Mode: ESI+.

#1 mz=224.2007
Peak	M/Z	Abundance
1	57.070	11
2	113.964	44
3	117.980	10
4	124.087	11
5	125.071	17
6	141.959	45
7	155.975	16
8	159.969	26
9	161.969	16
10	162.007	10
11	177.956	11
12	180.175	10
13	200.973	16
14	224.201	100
The ion is C14H26NO+. Some main peaks are unassigned, so the spectrum may be mixed. RT = 5.2 min

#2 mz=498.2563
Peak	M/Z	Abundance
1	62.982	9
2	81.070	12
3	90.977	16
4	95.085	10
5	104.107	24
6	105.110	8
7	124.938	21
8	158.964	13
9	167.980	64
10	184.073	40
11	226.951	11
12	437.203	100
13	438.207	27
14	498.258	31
Small ions: 104.107 C5H14NO+, 95.085 C7H11+, 81.070 C6H9+. Commonly read as 104.107 (choline), though other structures fit. Formula: undetermined. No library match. RT = 5.2 min

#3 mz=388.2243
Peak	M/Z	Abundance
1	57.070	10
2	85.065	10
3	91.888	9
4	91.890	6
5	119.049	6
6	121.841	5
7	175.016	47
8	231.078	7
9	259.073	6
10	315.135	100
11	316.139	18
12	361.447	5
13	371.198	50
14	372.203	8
Losses from the precursor: NH3 to 371.198. Main product ions: 371.198 C19H32O5P+, 315.135 C15H24O5P+, 231.078 C10H16O4P+, 175.016 C6H8O4P+, 85.065 C5H9O+, 57.070 C4H9+. C19H35NO5P+; most likely C19H31O5P as [M+NH4]+. No structure assigned. RT = 5.2 min

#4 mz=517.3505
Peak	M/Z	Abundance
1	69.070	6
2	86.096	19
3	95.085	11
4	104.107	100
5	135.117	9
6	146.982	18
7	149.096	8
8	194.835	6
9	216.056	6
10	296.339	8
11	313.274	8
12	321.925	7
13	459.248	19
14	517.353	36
Small ions: 149.096 C10H13O+, 135.117 C10H15+, 104.107 C5H14NO+, 95.085 C7H11+, 86.096 C5H12N+. Commonly read as 104.107 (choline), 86.096 (leucine or isoleucine immonium), though other structures fit. Formula: undetermined. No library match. RT = 5.2 min

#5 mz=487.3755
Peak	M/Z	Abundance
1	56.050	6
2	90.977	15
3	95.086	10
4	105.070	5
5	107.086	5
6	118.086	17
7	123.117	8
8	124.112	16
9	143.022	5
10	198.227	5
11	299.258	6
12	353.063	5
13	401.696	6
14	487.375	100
Small ions: 124.112 C8H14N+, 123.117 C9H15+, 118.086 C5H12NO2+, 95.086 C7H11+, 56.050 C3H6N+. Formula: undetermined. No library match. RT = 5.3 min

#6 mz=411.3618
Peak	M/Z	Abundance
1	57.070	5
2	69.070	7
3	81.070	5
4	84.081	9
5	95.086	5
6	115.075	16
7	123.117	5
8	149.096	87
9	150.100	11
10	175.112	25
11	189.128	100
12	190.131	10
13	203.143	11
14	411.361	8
Peaks explained: 203.143 C14H19O+, 189.128 C13H17O+, 175.112 C12H15O+, 149.096 C10H13O+. [M+H]+ of C29H46O; a weak lead is CC(C)=CCCC(C)CCCC(C)=CCCC1(C)CCc2cc(C)c(C)c(C)c2O1 or something close to it. Likely class: Prenol lipids. RT = 5.3 min.
Ranked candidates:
CC(C)=CCCC(C)CCCC(C)=CCCC1(C)CCc2cc(C)c(C)c(C)c2O1 as [M+H]+, p=0.09
CC(C)=CCCC(C)CCCC(C)CCCC1(C)CCc2c(C)c(O)c(C)c(C)c2O1 as [M+H-H2O]+, p=0.06
CC(C)=CCCC(C)CCCC(C)=CCCC1(C)CCc2c(C)cc(C)c(C)c2O1 as [M+H]+ (in silico), p=0.03
something else, p=0.82

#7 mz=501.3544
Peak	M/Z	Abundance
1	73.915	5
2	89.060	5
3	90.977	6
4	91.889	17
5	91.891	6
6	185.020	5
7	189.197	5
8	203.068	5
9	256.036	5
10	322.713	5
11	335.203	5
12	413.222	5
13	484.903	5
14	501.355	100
Ion formula probably C29H50NaO5+. This ion alone may not settle the call. RT = 5.3 min

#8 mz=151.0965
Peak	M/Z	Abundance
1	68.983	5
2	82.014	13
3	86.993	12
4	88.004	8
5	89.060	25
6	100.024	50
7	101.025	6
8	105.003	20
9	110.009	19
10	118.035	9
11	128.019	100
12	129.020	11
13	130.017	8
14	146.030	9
The ion is C6H15O4+. Some main peaks are unassigned, so the spectrum may be mixed. RT = 5.4 min

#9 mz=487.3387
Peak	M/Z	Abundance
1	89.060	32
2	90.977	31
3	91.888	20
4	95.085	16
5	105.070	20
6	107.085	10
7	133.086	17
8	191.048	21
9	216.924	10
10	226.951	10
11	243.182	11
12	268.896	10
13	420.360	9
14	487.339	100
Small ions: 133.086 C6H13O3+, 107.085 C8H11+, 105.070 C8H9+, 95.085 C7H11+, 89.060 C4H9O2+. Commonly read as 133.086 (polyethylene glycol unit), 89.060 (polyethylene glycol unit), though other structures fit. Formula: undetermined. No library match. RT = 5.4 min

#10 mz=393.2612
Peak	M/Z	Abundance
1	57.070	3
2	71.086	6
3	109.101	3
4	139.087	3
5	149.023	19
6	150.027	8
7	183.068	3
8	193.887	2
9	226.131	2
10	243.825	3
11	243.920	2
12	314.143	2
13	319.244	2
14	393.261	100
The ion is C21H38NaO5+. This ion alone may not settle the call. RT = 5.4 min

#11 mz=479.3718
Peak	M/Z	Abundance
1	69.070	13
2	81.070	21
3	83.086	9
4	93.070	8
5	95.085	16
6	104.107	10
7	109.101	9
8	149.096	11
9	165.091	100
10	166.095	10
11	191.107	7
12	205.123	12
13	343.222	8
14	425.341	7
[M+H]+ of C29H50O5; a weak lead is Cc1c(C)c2c(c(C)c1O)CCC(C)(CCCC(C)CCCC(C)(O)CCC(O)C(C)(C)O)O2 or something close to it. RT = 5.5 min.
Ranked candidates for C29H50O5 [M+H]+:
Cc1c(C)c2c(c(C)c1O)CCC(C)(CCCC(C)CCCC(C)(O)CCC(O)C(C)(C)O)O2, p=0.11
CCC(O)C(O)CCC(C)(O)CCCC(C)CCCC1(C)CCc2c(C)c(O)c(C)c(C)c2O1, p=0.06
Cc1c(C)c2c(c(C)c1O)CCC(C)(CCCC(CO)CCCC(CO)CCCC(C)CO)O2, p=0.04
something else, p=0.79

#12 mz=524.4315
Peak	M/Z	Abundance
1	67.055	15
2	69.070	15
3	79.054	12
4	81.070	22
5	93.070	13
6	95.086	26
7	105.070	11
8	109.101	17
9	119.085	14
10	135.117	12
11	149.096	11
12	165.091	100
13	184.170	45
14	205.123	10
Ion formula probably C31H58NO5+. RT = 5.5 min

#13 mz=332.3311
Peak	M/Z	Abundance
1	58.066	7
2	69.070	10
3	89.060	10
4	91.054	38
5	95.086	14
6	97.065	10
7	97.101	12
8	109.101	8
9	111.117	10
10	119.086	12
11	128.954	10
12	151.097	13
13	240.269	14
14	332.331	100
Ion formula probably C23H42N+. RT = 5.6 min

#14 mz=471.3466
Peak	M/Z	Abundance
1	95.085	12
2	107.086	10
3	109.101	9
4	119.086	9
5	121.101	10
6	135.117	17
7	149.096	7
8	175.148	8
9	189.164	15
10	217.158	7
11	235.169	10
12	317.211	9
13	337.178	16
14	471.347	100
[M+H]+ of C30H46O4, probably enoxolone, CC1(C(=O)O)CCC2(C)CCC3(C)C(=CC(=O)C4C5(C)CCC(O)C(C)(C)C5CCC43C)C2C1. Likely class: Prenol lipids. RT = 5.7 min.
Ranked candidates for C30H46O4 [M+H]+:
enoxolone, CC1(C(=O)O)CCC2(C)CCC3(C)C(=CC(=O)C4C5(C)CCC(O)C(C)(C)C5CCC43C)C2C1, p=0.78
CC1(C(=O)O)CCC2(C)CCC3(C)C(C(=O)C=C4C5(C)CCC(O)C(C)(C)C5CCC43C)C2C1, p=0.04
something else, p=0.18

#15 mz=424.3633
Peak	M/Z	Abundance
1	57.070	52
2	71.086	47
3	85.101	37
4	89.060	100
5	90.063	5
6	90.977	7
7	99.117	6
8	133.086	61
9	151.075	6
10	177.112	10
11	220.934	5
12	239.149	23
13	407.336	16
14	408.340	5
Losses from the precursor: NH3 to 407.336. [M+NH4]+ of C22H46O6; a weak lead is Laureth-5, CCCCCCCCCCCCOCCOCCOCCOCCOCCO or something close to it. RT = 5.7 min.
Ranked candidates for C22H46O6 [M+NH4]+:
Laureth-5, CCCCCCCCCCCCOCCOCCOCCOCCOCCO, p=0.68
CCCCCC(C)CCCCCOCCOCCOCCOCCOCCO, p=0.07
CCCCCCCCC(C)CCOCCOCCOCCOCCOCCO, p=0.06
CCCCCCC(C)CCCCOCCOCCOCCOCCOCCO, p=0.03
something else, p=0.16

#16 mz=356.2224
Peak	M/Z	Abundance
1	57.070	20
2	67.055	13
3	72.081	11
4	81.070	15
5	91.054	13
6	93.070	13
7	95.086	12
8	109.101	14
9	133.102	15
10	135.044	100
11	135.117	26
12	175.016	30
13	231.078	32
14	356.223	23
Ion formula probably C22H30NO3+. A better scan would help confirm this. RT = 5.7 min

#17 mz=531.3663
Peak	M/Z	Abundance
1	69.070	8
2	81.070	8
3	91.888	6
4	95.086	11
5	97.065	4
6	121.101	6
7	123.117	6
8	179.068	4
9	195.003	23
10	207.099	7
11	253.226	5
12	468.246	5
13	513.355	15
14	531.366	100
Losses from the precursor: H2O to 513.355. Ion formula probably C30H52NaO6+. A better scan would help confirm this. RT = 5.7 min

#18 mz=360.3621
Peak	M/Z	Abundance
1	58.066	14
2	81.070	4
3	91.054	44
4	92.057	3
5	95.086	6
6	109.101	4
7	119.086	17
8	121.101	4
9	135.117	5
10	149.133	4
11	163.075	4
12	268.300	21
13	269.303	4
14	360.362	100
Candidate ion formulas, none certain: C25H46N+ (84% of fragment height). If C25H46N+: main product ions: 268.300 C18H38N+, 119.086 C9H11+, 91.054 C7H7+, 58.066 C3H8N+. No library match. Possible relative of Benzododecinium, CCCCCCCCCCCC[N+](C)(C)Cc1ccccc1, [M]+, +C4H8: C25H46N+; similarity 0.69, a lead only. RT = 5.8 min

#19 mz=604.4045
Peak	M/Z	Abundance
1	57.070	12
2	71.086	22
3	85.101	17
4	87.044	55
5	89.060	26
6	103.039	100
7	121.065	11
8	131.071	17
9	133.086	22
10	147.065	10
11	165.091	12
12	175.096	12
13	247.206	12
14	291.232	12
[M+NH4]+ of C31H54O10; a weak lead is CCCCCCCCCc1ccc(OCCOCCOCCOCCOCCOCCOCCOCC(=O)O)cc1 or something close to it. RT = 5.9 min.
Ranked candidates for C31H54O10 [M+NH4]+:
CCCCCCCCCc1ccc(OCCOCCOCCOCCOCCOCCOCCOCC(=O)O)cc1, p=0.39
CCC(C)CCC(CC)c1ccc(OCCOCCOCCOCCOCCOCCOCCOCC(=O)O)cc1, p=0.05
CCCCCCC(C)(C)c1ccc(OCCOCCOCCOCCOCCOCCOCCOCC(=O)O)cc1 (in silico), p=0.03
something else, p=0.53

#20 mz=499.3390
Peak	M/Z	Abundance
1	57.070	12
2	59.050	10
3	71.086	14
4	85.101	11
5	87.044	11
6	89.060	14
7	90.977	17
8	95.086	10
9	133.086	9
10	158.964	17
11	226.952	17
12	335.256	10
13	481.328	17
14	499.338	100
Losses from the precursor: H2O to 481.328. Small ions: 89.060 C4H9O2+, 87.044 C4H7O2+, 85.101 C6H13+, 71.086 C5H11+, 57.070 C4H9+. Commonly read as 89.060 (polyethylene glycol unit), though other structures fit. Formula: undetermined. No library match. RT = 5.9 min

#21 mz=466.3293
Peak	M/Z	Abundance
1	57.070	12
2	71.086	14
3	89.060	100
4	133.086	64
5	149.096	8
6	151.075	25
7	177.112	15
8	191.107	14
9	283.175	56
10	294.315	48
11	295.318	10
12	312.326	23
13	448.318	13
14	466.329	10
Losses from the precursor: H2O to 448.318. A weak lead: LPE O-18:1, C23H48NO6P, [M+H]+. RT = 5.9 min

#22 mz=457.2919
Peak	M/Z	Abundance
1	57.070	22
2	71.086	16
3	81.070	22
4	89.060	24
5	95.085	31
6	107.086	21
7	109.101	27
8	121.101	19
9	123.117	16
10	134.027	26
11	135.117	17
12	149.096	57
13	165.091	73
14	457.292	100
C26H42NaO5+; most likely C26H42O5 as [M+Na]+. No structure assigned. A better scan would help confirm this. RT = 6.0 min

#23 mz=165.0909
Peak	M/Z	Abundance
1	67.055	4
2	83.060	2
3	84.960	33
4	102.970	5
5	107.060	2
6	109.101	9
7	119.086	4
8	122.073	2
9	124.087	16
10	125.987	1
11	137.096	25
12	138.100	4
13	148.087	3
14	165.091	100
Losses from the precursor: CO to 137.096, CH2O2 to 119.086. The ion is C10H13O2+. Possibly formed in the source. RT = 6.0 min

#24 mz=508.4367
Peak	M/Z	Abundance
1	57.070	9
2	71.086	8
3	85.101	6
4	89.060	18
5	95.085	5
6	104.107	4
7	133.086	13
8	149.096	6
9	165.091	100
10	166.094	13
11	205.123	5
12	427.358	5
Ion formula probably C31H58NO4+. RT = 6.0 min

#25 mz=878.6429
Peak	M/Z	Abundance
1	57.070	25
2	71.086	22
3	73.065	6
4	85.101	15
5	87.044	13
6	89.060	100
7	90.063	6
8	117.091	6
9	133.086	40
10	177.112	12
[M+NH4]+ of C43H88O16; a weak lead is CCCCCCCCCCCCCOCCOCCOCCOCCOCCOCCOCCOCCOCCOCCOCCOCCOCCOCCOCCO or something close to it. RT = 6.1 min.
Ranked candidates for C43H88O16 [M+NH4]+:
CCCCCCCCCCCCCOCCOCCOCCOCCOCCOCCOCCOCCOCCOCCOCCOCCOCCOCCOCCO, p=0.28
CC(C)CCCCCCCCCCOCCOCCOCCOCCOCCOCCOCCOCCOCCOCCOCCOCCOCCOCCOCCO, p=0.07
something else, p=0.65

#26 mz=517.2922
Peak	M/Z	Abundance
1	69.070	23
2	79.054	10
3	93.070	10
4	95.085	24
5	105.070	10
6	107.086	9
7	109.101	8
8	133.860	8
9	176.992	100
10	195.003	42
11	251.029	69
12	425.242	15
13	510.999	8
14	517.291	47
Peaks explained: 425.242 C21H39NaO5P+, 251.029 C6H13NaO7P+, 195.003 C3H9NaO6P+, 176.992 C3H7NaO5P+, 95.085 C7H11+, 69.070 C5H9+. A weak lead: LPG O-18:2, C24H47O8P, [M+Na]+. RT = 6.1 min

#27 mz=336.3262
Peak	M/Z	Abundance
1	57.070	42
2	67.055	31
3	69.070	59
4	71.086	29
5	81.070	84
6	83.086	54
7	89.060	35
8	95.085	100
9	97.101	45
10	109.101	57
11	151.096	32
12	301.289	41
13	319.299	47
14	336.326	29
Losses from the precursor: NH3 to 319.299, H2O + NH3 to 301.289. A weak lead: FA 22:2 amide, C22H41NO, [M+H]+. RT = 6.2 min

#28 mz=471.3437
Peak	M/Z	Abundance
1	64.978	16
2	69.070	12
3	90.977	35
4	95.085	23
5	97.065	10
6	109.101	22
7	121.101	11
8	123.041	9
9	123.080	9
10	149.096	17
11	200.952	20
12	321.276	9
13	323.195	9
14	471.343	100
Small ions: 149.096 C10H13O+, 121.101 C9H13+, 109.101 C8H13+, 95.085 C7H11+, 69.070 C5H9+. Formula: undetermined. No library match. RT = 6.4 min

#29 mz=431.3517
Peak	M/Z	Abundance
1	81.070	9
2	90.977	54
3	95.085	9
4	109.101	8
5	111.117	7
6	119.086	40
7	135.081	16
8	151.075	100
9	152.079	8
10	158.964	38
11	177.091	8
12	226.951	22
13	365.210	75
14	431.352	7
C28H47O3+; most likely C28H46O3 as [M+H]+. No structure assigned. Some main peaks are unassigned, so the spectrum may be mixed. RT = 6.4 min

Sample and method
Sample origin: Homo sapiens
Instrument: Q Exactive
Study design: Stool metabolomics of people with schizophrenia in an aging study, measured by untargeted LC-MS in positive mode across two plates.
Method: positive mode, Q Exactive
Clinical group: schizophrenia
Material: stool
Data set: Schizophrenia and aging study
Repository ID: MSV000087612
